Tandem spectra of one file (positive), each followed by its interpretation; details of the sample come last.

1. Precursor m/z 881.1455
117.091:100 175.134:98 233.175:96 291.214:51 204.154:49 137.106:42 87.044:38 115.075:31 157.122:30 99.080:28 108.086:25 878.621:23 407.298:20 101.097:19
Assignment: By mass alone: 117.091 C6H13O2+, 101.097 C6H13O+, 87.044 C4H7O2+. RT 559 s.

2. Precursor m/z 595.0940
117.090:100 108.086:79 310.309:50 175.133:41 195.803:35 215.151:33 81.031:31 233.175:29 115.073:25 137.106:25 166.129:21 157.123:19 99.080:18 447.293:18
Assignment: By mass alone: 157.123 C9H17O2+, 137.106 C8H13N2+. RT 561 s.

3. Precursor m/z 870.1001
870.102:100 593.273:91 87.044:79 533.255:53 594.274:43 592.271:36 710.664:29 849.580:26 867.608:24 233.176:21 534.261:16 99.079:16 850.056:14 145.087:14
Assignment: By mass alone: 87.044 C4H7O2+. RT 561 s.

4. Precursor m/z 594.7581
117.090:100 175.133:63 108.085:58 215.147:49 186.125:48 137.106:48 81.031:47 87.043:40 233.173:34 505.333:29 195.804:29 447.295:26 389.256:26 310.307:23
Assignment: Unassigned. RT 562 s.

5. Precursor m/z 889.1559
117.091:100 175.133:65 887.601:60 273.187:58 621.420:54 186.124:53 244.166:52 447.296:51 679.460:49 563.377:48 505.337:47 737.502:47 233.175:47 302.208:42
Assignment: By mass alone: 117.091 C6H13O2+. RT 562 s.

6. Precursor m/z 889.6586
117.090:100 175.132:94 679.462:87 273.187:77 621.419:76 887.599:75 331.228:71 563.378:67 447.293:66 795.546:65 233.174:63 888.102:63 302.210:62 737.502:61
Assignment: Unknown. RT 563 s.

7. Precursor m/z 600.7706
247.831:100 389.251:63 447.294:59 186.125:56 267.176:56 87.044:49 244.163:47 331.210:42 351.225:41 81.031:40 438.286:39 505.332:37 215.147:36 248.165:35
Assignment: By mass alone: 87.044 C4H7O2+. RT 564 s.

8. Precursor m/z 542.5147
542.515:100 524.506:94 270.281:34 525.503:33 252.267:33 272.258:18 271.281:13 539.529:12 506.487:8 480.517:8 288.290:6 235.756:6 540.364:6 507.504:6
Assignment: Ion formula C33H68NO4+; adduct and structure open. This scan alone may not settle the call. RT 565 s.

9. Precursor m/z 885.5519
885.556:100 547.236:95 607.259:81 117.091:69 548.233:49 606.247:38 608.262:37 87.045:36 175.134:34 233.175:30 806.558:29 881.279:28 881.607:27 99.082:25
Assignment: C55H73N4O6+; most likely C55H72N4O6 as [M+H]+. No structure assigned. Class: Tetrapyrroles and derivatives. Estimated probability 0.75. RT 567 s.
Ranked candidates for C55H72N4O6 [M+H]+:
- 21% Pheophytin-b, C=Cc1c(C)c2cc3nc(c4c5[nH]c(cc6nc(cc1[nH]2)C(C=O)=C6CC)c(C)c5C(=O)C4C(=O)OC)C(CCC(=O)OCC=C(C)CCCC(C)CCCC(C)CCCC(C)C)C3C
- 9% C=CC1=C(C)c2cc3[nH]c(c4c5nc(cc6[nH]c(cc1n2)c(C=O)c6CC)C(C)=C5C(=O)C4C(=O)OC)C(CCC(=O)OCC=C(C)CCCC(C)CCCC(C)CCCC(C)C)C3C
- 4% C=CC1=C(C)C2=NC1=CC1=NC(=C(CC)C1=CO)C=c1[nH]c3c(c1C)C(=O)C(C(=O)OC)C=3C1=NC(=C2)C(C)C1CCC(=O)OCC=C(C)CCCC(C)CCCC(C)CCCC(C)C
- 66% other
Peak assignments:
- 87.045: C4H7O2+
- 117.091: C6H13O2+
- 547.236: C33H31N4O4+
- 606.247: C35H34N4O6+•
- 885.556: C55H73N4O6+ (precursor)

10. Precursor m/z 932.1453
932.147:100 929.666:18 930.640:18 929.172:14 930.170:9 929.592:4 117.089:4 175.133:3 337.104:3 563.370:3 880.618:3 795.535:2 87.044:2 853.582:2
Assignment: By mass alone: 87.044 C4H7O2+. RT 568 s.

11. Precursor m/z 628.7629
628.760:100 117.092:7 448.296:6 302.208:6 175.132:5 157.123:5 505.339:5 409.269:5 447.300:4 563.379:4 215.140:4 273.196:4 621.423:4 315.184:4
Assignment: Likely inorganic or metal-containing ion. This scan alone may not settle the call. Estimated probability 0.77. RT 568 s.

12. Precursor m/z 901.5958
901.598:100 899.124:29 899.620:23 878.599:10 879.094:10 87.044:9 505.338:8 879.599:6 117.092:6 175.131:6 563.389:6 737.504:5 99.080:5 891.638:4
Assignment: By mass alone: 117.092 C6H13O2+, 87.044 C4H7O2+. RT 569 s.

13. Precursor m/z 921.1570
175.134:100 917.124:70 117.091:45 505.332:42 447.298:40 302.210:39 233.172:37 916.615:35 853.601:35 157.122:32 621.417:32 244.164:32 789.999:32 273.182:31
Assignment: By mass alone: 157.122 C9H17O2+, 117.091 C6H13O2+. RT 569 s.

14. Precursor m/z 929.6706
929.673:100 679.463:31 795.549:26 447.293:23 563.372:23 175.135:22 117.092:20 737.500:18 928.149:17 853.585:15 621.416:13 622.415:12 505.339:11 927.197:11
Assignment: By mass alone: 117.092 C6H13O2+. RT 570 s.

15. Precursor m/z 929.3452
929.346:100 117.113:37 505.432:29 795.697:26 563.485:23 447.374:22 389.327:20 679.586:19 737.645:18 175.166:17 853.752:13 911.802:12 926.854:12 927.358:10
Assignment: By mass alone: 117.113 C4H13N4+. RT 571 s.

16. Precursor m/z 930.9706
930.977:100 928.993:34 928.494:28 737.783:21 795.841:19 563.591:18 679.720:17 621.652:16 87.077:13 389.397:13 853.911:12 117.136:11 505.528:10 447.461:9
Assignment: No confident match or formula. RT 579 s.

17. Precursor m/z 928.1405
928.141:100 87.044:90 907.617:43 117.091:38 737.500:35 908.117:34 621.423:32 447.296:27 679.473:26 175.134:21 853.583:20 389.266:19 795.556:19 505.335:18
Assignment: By mass alone: 87.044 C4H7O2+. RT 580 s.

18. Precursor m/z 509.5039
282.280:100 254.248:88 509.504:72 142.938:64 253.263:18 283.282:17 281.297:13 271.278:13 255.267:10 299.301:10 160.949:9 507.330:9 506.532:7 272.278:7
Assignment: [M+H]+ of C32H64N2O2; a weak lead is N-[2-(tetradecanoylamino)ethyl]hexadecanamide, CCCCCCCCCCCCCCCC(=O)NCCNC(=O)CCCCCCCCCCCCC or something close to it. Estimated probability 0.59. RT 581 s.
Ranked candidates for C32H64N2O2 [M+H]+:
- 59% N-[2-(tetradecanoylamino)ethyl]hexadecanamide, CCCCCCCCCCCCCCCC(=O)NCCNC(=O)CCCCCCCCCCCCC
- 41% other
Peak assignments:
- 253.263: C16H33N2+
- 254.248: C16H32NO+
- 255.267: C17H35O+
- 282.280: C18H36NO+
- 509.504: C32H65N2O2+ (precursor)

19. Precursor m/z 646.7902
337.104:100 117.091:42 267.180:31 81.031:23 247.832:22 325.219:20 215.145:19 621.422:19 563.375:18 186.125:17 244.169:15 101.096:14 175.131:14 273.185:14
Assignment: By mass alone: 117.091 C6H13O2+, 101.096 C6H13O+. RT 584 s.

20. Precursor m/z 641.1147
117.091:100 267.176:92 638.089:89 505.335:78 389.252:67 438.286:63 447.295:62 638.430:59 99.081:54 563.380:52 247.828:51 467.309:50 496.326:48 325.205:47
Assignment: Ion formula probably C30H25O16+. This scan alone may not settle the call. Some main peaks are unassigned, so the spectrum may be mixed. RT 585 s.

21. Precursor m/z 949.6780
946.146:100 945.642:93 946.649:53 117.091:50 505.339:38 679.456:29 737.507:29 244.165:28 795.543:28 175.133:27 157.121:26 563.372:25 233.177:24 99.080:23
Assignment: By mass alone: 117.091 C6H13O2+. RT 585 s.

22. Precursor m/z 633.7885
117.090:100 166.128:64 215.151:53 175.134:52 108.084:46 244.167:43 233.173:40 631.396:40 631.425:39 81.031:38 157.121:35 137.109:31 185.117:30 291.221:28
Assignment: Unknown. RT 585 s.

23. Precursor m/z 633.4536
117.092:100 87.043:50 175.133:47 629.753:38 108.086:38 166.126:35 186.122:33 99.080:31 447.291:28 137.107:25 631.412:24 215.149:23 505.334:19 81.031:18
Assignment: By mass alone: 137.107 C8H13N2+, 117.092 C6H13O2+. RT 586 s.

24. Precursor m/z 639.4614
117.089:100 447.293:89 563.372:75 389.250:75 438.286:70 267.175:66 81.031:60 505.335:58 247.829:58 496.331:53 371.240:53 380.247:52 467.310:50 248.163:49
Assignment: No annotation. RT 587 s.

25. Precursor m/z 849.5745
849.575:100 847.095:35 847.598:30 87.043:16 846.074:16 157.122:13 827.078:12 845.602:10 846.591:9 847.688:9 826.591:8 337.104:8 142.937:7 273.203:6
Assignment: By mass alone: 157.122 C9H17O2+, 87.043 C4H7O2+. RT 588 s.

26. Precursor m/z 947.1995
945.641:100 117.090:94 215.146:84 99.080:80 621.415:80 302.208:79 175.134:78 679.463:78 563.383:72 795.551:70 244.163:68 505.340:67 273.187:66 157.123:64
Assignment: No annotation. RT 589 s.

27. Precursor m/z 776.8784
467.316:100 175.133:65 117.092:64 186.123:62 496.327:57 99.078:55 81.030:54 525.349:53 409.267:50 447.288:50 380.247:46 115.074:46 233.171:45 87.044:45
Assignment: By mass alone: 117.092 C6H13O2+, 87.044 C4H7O2+. RT 589 s.

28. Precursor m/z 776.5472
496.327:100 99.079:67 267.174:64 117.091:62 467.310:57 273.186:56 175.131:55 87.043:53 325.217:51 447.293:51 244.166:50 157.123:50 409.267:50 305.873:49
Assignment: By mass alone: 117.091 C6H13O2+, 87.043 C4H7O2+. RT 590 s.

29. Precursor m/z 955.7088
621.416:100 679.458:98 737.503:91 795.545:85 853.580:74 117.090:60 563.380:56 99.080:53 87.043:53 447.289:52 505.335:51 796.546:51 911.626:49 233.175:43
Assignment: By mass alone: 99.080 C6H11O+, 87.043 C4H7O2+. RT 590 s.

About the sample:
Organism: Homo sapiens
Mass spectrometer: maXis
Preparation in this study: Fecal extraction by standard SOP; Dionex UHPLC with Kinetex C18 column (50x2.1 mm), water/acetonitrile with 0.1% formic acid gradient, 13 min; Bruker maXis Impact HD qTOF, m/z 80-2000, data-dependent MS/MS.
Material: feces
Title: Danone fermentation study
